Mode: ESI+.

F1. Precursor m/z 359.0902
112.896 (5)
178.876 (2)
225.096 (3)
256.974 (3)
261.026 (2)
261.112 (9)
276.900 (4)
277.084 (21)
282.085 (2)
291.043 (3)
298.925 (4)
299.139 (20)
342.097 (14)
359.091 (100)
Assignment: Best ion formula, uncertain: C17H20KO6+. Another ion of the same compound would help confirm this. Observed at 27 s.

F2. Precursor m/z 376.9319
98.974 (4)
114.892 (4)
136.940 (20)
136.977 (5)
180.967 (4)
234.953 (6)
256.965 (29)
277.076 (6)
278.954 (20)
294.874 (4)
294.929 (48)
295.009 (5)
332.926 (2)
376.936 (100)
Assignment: Reads as inorganic or metal-containing ion. Confidence 0.80. Observed at 28 s.

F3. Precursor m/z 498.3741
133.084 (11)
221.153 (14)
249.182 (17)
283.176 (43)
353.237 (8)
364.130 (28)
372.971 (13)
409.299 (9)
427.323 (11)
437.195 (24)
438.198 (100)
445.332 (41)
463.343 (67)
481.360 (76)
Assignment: No confident match or formula. Observed at 38 s.

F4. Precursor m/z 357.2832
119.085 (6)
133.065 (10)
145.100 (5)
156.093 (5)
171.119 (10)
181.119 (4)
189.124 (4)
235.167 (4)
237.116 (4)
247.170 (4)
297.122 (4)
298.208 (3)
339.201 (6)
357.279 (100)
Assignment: Losses from the precursor: C3H9N to 298.208. Observed at 40 s.

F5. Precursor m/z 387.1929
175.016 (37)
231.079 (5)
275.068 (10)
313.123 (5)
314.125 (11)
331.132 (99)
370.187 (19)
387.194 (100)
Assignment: Best ion formula, uncertain: C21H27N2O5+. A better scan would help confirm this. Confidence 0.69. Observed at 45 s.
Annotated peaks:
- m/z 275.068 C13H11N2O5+
- m/z 331.132 C17H19N2O5+
- m/z 387.194 C21H27N2O5+ precursor

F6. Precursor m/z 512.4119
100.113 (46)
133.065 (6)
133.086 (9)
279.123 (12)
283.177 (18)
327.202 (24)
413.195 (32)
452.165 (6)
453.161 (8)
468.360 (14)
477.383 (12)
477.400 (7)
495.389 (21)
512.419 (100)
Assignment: Small ions: 100.113 C6H14N+. Observed at 56 s.

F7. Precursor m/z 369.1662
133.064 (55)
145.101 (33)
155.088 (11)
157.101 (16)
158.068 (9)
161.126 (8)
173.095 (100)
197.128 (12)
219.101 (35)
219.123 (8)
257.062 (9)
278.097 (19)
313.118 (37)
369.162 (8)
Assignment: Small ions: 157.101 C12H13+, 145.101 C11H13+. Tentative formulas, best first: C17H25N2O7+ (score 0.19, explains 71%). Observed at 57 s.

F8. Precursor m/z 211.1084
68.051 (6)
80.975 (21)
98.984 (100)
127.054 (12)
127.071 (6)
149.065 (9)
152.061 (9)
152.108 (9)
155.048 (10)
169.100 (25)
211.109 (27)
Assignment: Best ion formula, uncertain: C8H20O4P+. A better scan would help confirm this. Confidence 0.69. Observed at 60 s.
Annotated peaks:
- m/z 98.984 H4O4P+
- m/z 155.048 C4H12O4P+
- m/z 169.100 C6H18O3P+
- m/z 211.109 C8H20O4P+ precursor
Structure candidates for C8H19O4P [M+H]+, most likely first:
- Di-n-butyl phosphate, CCCCOP(=O)(O)OCCCC (24%)
- none of these (76%)

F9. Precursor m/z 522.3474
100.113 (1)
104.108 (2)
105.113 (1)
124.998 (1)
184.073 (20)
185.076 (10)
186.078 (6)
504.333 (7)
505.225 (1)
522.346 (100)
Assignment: Best ion formula, uncertain: C26H51NO7P+. The selected precursor is its M+2 isotope peak. Observed at 72 s.

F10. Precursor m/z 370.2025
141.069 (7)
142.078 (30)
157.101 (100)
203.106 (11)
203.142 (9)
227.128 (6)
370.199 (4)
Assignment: Best ion formula, uncertain: C22H28NO4+. Another ion of the same compound would help confirm this. Confidence 0.72. Observed at 89 s.
Annotated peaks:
- m/z 141.069 C11H9+
- m/z 157.101 C12H13+
- m/z 203.106 C13H15O2+
- m/z 203.142 C14H19O+
- m/z 227.128 C12H19O4+
- m/z 370.199 C22H28NO4+ precursor

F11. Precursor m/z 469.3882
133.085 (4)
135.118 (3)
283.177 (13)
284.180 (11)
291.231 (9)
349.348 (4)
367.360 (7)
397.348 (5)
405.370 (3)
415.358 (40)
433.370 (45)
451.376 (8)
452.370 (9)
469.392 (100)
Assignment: Best ion formula, uncertain: C28H53O5+. Confidence 0.59. Observed at 91 s.
Annotated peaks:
- m/z 135.118 C10H15+
- m/z 349.348 C24H45O+
- m/z 367.360 C24H47O2+
- m/z 397.348 C28H45O+
- m/z 405.370 C27H49O2+
- m/z 415.358 C28H47O2+
- m/z 433.370 C28H49O3+
- m/z 451.376 C28H51O4+
- m/z 469.392 C28H53O5+ precursor

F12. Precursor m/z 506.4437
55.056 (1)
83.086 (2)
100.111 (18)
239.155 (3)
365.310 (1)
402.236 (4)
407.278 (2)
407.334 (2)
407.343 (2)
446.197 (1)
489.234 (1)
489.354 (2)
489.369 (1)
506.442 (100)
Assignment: Small ions: 100.111 C6H14N+, 83.086 C6H11+. Tentative formulas, best first: C28H60NO6+ (score 0.09, explains 30%). Observed at 106 s.

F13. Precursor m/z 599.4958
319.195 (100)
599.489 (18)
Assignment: Best ion formula, uncertain: C34H67N2O6+. Another ion of the same compound would help confirm this. Observed at 110 s.

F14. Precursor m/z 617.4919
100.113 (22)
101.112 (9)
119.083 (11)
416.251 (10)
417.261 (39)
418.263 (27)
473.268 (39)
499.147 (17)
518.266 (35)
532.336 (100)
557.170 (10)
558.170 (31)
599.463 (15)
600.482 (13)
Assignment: Small ions: 100.113 C6H14N+. Observed at 115 s.

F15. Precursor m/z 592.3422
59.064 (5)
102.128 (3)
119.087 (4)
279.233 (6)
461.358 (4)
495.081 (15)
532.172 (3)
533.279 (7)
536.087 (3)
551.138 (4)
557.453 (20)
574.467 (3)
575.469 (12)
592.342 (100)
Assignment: Small ions: 119.087 C9H11+, 102.128 C6H16N+. Observed at 125 s.

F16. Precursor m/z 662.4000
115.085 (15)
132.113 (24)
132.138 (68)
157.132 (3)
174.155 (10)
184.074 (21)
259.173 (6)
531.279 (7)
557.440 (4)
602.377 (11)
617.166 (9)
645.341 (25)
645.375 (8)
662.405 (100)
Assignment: Best ion formula, uncertain: C33H61NO10P+. A better scan would help confirm this. Confidence 0.56. Observed at 125 s.
Annotated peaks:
- m/z 132.138 C7H18NO+
- m/z 184.074 C5H15NO4P+
- m/z 557.440 C32H61O7+
- m/z 645.375 C33H58O10P+
- m/z 662.405 C33H61NO10P+ precursor

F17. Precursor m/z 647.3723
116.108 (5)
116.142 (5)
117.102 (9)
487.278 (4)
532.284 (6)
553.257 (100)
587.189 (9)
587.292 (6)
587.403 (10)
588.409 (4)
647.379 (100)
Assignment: Small ions: 117.102 C5H13N2O+, 116.108 C6H14NO+. Observed at 130 s.

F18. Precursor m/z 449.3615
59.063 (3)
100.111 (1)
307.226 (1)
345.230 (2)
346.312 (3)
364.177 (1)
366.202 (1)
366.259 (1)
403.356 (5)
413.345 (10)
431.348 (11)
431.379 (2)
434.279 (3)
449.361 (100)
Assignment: Best ion formula, uncertain: C28H49O4+. Another ion of the same compound would help confirm this. Observed at 138 s.

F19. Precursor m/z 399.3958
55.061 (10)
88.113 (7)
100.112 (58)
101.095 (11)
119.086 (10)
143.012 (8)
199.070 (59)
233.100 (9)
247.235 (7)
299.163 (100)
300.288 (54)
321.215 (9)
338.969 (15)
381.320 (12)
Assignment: Small ions: 119.086 C9H11+, 100.112 C6H14N+, 88.113 C5H14N+. Observed at 140 s.

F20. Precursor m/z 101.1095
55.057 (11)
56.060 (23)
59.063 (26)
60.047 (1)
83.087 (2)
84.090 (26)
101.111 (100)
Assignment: Losses from the precursor: C3H6 to 59.063. Observed at 180 s.

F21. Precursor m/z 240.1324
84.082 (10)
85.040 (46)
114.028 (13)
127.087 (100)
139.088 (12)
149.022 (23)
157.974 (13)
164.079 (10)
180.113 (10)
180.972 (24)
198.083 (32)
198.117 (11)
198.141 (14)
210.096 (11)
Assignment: Small ions: 85.040 C3H5N2O+, 84.082 C5H10N+. Observed at 203 s.

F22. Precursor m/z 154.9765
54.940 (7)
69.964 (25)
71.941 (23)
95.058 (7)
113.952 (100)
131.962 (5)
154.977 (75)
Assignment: Reads as inorganic or metal-containing ion. Confidence 0.80. Observed at 206 s.

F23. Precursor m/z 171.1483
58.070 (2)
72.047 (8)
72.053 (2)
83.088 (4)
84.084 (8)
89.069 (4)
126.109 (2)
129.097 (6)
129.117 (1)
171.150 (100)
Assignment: Best ion formula, uncertain: C9H19N2O+. A better scan would help confirm this. Observed at 213 s.

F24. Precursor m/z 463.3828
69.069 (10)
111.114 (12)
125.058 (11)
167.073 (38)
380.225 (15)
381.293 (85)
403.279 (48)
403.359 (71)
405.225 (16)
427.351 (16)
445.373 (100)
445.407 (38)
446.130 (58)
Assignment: Best ion formula, uncertain: C29H51O4+. A better scan would help confirm this. Observed at 214 s.

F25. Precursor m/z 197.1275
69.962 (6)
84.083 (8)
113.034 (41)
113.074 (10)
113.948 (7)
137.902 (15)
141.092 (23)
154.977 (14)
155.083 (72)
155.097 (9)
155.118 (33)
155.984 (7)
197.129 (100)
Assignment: Best ion formula, uncertain: C10H17N2O2+. A better scan would help confirm this. Confidence 0.55. Observed at 226 s.
Annotated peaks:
- m/z 113.034 C4H5N2O2+
- m/z 141.092 C8H13O2+
- m/z 155.083 C7H11N2O2+
- m/z 155.118 C8H15N2O+
- m/z 197.129 C10H17N2O2+ precursor
Structure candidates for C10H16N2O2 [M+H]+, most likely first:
- 1,3-dipropylpyrimidine-2,4-dione, CCCn1ccc(=O)n(CCC)c1=O (10%)
- none of these (90%)

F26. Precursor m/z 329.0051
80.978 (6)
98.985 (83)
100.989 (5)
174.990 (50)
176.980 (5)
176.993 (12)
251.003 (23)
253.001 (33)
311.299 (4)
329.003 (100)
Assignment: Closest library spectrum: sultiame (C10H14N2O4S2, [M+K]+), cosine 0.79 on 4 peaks; too weak to name it. Observed at 232 s.

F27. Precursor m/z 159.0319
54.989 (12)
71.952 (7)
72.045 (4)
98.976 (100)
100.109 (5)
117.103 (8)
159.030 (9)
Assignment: Reads as inorganic or metal-containing ion. Confidence 0.80. Observed at 239 s.

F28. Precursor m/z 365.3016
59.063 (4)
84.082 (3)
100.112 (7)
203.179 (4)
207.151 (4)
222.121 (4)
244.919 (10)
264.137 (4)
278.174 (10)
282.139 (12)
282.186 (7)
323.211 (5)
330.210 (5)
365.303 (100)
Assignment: Small ions: 100.112 C6H14N+, 84.082 C5H10N+. Possible markers: 84.082 (lysine or pipecolate immonium). Observed at 249 s.

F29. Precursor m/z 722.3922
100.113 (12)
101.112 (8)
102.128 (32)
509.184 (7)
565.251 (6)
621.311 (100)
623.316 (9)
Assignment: Small ions: 102.128 C6H16N+, 100.113 C6H14N+. Observed at 282 s.

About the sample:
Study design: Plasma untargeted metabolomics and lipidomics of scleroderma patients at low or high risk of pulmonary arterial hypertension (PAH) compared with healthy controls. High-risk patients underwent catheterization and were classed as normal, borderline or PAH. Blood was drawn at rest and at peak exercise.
Run details: run type: pooled QC; method: reversed-phase LC-MS, positive mode, QTOF
Title: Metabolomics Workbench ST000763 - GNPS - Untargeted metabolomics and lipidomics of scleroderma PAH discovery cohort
